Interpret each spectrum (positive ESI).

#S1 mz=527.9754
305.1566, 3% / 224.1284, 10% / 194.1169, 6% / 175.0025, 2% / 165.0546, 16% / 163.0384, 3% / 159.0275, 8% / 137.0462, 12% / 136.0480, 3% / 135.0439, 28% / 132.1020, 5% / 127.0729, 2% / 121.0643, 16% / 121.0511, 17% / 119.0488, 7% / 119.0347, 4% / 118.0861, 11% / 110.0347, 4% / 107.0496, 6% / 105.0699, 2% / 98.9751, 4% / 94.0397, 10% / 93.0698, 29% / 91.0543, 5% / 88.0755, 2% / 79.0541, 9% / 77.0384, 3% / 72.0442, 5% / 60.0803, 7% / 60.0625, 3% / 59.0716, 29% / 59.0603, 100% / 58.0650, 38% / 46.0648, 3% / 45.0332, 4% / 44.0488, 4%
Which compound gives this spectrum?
By mass alone: 137.0462 C5H5N4O+, 119.0488 C8H7O+, 118.0861 C5H12NO2+, 107.0496 C7H7O+, 94.0397 C4H4N3+, 93.0698 C7H9+, 91.0543 C7H7+, 79.0541 C6H7+, 60.0803 C3H10N+, 59.0603 C2H7N2+, 58.0650 C3H8N+. Retention time: 4.0 min.

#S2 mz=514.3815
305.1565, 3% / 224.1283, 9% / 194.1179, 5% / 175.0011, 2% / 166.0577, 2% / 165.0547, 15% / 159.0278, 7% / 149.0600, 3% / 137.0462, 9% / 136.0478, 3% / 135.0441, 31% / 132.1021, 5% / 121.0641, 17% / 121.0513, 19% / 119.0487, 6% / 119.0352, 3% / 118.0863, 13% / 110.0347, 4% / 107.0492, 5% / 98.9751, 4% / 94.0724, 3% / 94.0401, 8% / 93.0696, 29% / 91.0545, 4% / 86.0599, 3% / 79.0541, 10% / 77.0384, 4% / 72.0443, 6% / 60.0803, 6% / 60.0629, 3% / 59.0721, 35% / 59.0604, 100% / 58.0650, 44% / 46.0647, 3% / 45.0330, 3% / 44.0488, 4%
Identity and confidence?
By mass alone: 137.0462 C5H5N4O+, 118.0863 C5H12NO2+, 107.0492 C7H7O+, 94.0401 C4H4N3+, 93.0696 C7H9+, 79.0541 C6H7+, 72.0443 C3H6NO+, 59.0604 C2H7N2+, 58.0650 C3H8N+. Retention time: 4.0 min.

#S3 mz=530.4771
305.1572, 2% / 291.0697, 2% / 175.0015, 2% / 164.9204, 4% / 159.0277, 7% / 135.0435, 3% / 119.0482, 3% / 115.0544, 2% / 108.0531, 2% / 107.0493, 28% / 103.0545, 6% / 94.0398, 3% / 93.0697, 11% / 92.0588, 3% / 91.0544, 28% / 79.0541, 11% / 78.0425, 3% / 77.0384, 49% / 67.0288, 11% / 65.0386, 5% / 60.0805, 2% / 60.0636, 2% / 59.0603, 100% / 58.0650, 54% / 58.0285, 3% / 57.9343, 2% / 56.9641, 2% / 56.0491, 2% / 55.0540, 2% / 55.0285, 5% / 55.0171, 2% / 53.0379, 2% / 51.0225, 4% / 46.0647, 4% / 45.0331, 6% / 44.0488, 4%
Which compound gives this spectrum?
By mass alone: 107.0493 C7H7O+, 103.0545 C8H7+, 93.0697 C7H9+, 91.0544 C7H7+, 79.0541 C6H7+, 77.0384 C6H5+, 67.0288 C3H3N2+, 65.0386 C5H5+, 59.0603 C2H7N2+, 58.0650 C3H8N+, 45.0331 C2H5O+. Retention time: 4.0 min.

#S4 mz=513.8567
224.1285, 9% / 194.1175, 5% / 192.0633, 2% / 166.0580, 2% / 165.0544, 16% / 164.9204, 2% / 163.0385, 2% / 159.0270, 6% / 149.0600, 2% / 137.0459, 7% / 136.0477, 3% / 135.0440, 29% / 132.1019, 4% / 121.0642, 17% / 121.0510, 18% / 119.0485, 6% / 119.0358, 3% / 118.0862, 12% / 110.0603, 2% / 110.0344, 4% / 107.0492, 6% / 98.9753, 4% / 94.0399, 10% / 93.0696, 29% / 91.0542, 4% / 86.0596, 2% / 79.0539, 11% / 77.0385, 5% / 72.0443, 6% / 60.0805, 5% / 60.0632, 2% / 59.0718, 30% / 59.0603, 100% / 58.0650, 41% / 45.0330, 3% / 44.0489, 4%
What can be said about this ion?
By mass alone: 137.0459 C5H5N4O+, 118.0862 C5H12NO2+, 107.0492 C7H7O+, 94.0399 C4H4N3+, 93.0696 C7H9+, 79.0539 C6H7+, 77.0385 C6H5+, 72.0443 C3H6NO+, 60.0805 C3H10N+, 59.0603 C2H7N2+, 58.0650 C3H8N+. Retention time: 4.0 min.

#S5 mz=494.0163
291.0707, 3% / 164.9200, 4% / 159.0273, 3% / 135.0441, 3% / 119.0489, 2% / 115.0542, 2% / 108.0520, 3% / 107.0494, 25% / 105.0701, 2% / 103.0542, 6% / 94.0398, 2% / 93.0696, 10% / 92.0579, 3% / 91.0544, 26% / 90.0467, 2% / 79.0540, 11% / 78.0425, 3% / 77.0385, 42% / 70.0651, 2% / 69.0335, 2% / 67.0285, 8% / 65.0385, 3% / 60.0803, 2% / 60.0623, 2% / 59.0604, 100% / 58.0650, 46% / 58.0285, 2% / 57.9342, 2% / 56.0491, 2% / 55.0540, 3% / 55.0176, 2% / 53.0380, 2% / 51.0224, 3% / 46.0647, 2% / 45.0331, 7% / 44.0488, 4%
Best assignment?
By mass alone: 107.0494 C7H7O+, 103.0542 C8H7+, 93.0696 C7H9+, 91.0544 C7H7+, 79.0540 C6H7+, 77.0385 C6H5+, 59.0604 C2H7N2+, 58.0650 C3H8N+, 45.0331 C2H5O+. Ranked ion formulas (unconfirmed): C15H16N3O12S2+, score 0.09. Retention time: 4.0 min.

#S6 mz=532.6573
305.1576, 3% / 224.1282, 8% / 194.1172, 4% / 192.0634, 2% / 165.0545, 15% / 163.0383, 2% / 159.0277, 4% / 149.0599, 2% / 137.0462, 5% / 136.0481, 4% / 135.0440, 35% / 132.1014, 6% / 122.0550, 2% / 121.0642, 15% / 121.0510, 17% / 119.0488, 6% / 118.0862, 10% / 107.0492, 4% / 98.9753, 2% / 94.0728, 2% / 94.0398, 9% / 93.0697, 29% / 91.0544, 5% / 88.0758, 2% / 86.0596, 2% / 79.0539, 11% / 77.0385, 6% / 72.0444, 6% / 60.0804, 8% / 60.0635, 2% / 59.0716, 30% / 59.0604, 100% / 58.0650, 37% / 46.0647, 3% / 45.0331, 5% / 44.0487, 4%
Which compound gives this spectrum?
By mass alone: 137.0462 C5H5N4O+, 119.0488 C8H7O+, 118.0862 C5H12NO2+, 94.0398 C4H4N3+, 93.0697 C7H9+, 91.0544 C7H7+, 79.0539 C6H7+, 77.0385 C6H5+, 72.0444 C3H6NO+, 60.0804 C3H10N+, 59.0604 C2H7N2+, 58.0650 C3H8N+. Retention time: 4.1 min.

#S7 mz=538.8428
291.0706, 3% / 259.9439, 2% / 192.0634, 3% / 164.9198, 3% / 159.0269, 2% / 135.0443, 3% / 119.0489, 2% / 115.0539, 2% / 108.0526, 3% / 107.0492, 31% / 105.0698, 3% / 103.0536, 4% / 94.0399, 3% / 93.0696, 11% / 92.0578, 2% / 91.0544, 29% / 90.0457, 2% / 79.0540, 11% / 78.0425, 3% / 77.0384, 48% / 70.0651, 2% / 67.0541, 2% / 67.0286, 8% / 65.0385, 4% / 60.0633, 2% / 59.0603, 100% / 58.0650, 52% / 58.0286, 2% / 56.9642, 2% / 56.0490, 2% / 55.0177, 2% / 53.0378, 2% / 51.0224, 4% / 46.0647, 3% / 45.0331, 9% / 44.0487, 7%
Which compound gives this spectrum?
By mass alone: 107.0492 C7H7O+, 93.0696 C7H9+, 91.0544 C7H7+, 79.0540 C6H7+, 77.0384 C6H5+, 67.0286 C3H3N2+, 59.0603 C2H7N2+, 58.0650 C3H8N+, 45.0331 C2H5O+. Retention time: 4.1 min.

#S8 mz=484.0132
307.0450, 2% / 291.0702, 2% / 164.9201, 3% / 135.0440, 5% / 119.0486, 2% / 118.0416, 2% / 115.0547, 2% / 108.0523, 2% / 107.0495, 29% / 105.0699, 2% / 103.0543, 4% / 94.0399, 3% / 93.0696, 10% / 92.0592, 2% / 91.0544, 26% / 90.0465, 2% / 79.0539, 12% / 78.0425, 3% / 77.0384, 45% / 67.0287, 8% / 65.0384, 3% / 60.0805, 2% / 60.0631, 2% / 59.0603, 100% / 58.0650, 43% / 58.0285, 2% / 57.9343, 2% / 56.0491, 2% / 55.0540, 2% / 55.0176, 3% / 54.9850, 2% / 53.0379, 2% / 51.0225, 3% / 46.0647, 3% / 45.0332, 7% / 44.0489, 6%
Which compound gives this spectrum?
By mass alone: 107.0495 C7H7O+, 93.0696 C7H9+, 91.0544 C7H7+, 79.0539 C6H7+, 77.0384 C6H5+, 67.0287 C3H3N2+, 59.0603 C2H7N2+, 58.0650 C3H8N+, 45.0332 C2H5O+. Retention time: 4.1 min.

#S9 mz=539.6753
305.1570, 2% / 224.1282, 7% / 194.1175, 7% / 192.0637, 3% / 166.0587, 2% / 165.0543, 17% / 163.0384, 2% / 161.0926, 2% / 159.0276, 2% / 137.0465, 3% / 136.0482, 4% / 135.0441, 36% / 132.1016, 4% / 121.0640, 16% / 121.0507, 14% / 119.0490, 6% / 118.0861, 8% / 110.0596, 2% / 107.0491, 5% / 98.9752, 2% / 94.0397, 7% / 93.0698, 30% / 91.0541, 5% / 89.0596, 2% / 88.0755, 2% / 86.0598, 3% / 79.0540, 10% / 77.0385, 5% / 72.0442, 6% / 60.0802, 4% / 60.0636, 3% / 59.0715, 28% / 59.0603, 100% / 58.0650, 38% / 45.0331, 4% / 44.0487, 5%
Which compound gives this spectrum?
By mass alone: 118.0861 C5H12NO2+, 94.0397 C4H4N3+, 93.0698 C7H9+, 91.0541 C7H7+, 79.0540 C6H7+, 77.0385 C6H5+, 72.0442 C3H6NO+, 59.0603 C2H7N2+, 58.0650 C3H8N+. Retention time: 4.1 min.

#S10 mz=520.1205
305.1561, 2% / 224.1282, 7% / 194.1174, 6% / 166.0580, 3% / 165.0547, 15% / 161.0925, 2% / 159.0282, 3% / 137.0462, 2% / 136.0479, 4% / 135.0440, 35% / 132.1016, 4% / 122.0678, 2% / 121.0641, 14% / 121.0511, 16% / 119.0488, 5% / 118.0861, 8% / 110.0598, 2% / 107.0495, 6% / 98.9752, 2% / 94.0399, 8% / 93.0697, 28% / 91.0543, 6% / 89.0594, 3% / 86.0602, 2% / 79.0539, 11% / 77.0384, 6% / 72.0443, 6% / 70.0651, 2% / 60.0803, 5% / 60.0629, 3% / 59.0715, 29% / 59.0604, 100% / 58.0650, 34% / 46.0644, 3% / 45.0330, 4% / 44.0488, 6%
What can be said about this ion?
By mass alone: 119.0488 C8H7O+, 118.0861 C5H12NO2+, 107.0495 C7H7O+, 94.0399 C4H4N3+, 93.0697 C7H9+, 91.0543 C7H7+, 79.0539 C6H7+, 77.0384 C6H5+, 72.0443 C3H6NO+, 59.0604 C2H7N2+, 58.0650 C3H8N+. Retention time: 4.1 min.

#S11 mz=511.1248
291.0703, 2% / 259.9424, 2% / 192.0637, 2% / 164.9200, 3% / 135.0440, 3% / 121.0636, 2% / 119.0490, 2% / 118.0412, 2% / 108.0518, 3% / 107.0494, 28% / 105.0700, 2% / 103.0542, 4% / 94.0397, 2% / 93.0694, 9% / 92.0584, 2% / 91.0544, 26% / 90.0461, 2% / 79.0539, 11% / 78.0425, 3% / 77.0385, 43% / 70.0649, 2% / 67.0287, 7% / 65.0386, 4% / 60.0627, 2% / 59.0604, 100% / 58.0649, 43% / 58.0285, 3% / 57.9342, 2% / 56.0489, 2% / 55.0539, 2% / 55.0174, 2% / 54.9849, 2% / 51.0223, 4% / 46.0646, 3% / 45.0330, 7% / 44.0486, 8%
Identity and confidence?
By mass alone: 107.0494 C7H7O+, 91.0544 C7H7+, 79.0539 C6H7+, 77.0385 C6H5+, 67.0287 C3H3N2+, 59.0604 C2H7N2+, 58.0649 C3H8N+. Ranked ion formulas (unconfirmed): C14H27N2O18+, score 0.30. Retention time: 4.1 min.

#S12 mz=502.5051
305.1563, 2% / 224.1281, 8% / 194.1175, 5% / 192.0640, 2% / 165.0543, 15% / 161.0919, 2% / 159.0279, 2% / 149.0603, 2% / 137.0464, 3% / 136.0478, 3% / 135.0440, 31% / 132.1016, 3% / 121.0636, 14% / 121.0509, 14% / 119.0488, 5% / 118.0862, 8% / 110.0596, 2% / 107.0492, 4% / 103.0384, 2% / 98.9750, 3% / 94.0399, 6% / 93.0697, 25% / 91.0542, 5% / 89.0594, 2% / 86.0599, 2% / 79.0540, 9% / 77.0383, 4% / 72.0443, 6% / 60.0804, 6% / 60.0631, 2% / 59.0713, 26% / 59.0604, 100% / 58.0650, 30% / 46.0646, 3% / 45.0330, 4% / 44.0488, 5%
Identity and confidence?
By mass alone: 119.0488 C8H7O+, 118.0862 C5H12NO2+, 94.0399 C4H4N3+, 93.0697 C7H9+, 79.0540 C6H7+, 72.0443 C3H6NO+, 60.0804 C3H10N+, 59.0604 C2H7N2+, 58.0650 C3H8N+. Retention time: 4.1 min.

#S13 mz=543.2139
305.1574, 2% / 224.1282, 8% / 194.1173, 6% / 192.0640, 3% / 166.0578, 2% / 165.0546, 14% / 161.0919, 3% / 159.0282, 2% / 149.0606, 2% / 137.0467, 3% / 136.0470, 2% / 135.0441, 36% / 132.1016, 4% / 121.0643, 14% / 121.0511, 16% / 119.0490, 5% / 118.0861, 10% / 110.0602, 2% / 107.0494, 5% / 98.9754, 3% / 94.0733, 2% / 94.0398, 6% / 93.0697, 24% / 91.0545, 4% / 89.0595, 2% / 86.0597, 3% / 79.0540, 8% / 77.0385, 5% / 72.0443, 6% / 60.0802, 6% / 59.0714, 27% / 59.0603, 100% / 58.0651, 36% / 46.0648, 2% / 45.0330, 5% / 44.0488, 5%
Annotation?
By mass alone: 118.0861 C5H12NO2+, 94.0398 C4H4N3+, 93.0697 C7H9+, 79.0540 C6H7+, 77.0385 C6H5+, 72.0443 C3H6NO+, 59.0603 C2H7N2+, 58.0651 C3H8N+. Retention time: 4.1 min.

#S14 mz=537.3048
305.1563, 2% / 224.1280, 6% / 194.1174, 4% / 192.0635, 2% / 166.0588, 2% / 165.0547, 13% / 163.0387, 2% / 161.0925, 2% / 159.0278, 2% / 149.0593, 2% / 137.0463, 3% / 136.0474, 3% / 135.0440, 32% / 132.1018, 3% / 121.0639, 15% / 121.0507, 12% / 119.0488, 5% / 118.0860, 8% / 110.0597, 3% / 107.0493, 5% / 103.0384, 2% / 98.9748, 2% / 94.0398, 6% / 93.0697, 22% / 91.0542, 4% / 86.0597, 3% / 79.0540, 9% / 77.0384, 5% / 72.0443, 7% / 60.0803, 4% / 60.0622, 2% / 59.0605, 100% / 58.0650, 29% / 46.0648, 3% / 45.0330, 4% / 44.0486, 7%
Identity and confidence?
By mass alone: 118.0860 C5H12NO2+, 94.0398 C4H4N3+, 93.0697 C7H9+, 79.0540 C6H7+, 72.0443 C3H6NO+, 59.0605 C2H7N2+, 58.0650 C3H8N+. Retention time: 4.1 min.

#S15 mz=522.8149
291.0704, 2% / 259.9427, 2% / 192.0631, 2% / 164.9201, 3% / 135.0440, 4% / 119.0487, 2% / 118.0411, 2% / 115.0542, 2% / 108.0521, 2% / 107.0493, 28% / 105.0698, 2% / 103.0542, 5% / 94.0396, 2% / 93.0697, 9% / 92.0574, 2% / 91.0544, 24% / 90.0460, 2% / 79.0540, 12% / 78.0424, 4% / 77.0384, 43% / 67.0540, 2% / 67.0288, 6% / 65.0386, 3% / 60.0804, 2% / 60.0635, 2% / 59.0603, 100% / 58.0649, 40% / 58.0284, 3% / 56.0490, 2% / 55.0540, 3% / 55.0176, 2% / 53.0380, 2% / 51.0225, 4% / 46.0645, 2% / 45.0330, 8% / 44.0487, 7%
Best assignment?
By mass alone: 107.0493 C7H7O+, 93.0697 C7H9+, 91.0544 C7H7+, 79.0540 C6H7+, 77.0384 C6H5+, 67.0288 C3H3N2+, 59.0603 C2H7N2+, 58.0649 C3H8N+. Retention time: 4.2 min.

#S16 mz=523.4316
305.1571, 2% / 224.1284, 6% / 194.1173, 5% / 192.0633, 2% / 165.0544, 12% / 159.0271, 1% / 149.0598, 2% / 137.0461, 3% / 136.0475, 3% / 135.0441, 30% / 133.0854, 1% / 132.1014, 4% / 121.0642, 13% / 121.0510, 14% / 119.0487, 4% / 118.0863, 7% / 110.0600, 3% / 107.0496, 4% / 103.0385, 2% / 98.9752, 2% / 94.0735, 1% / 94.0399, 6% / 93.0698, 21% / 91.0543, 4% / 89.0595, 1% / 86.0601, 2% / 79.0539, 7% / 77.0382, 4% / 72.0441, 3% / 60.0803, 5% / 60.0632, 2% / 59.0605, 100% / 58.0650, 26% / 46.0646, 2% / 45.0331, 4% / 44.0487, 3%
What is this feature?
By mass alone: 118.0863 C5H12NO2+, 94.0399 C4H4N3+, 93.0698 C7H9+, 79.0539 C6H7+, 59.0605 C2H7N2+, 58.0650 C3H8N+. Retention time: 4.2 min.

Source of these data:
Species named by the depositors: Water
Preparation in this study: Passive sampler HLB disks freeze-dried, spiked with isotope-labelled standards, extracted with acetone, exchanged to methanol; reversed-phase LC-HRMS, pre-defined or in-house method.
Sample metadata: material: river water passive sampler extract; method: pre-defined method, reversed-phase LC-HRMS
Tags: Network
Repository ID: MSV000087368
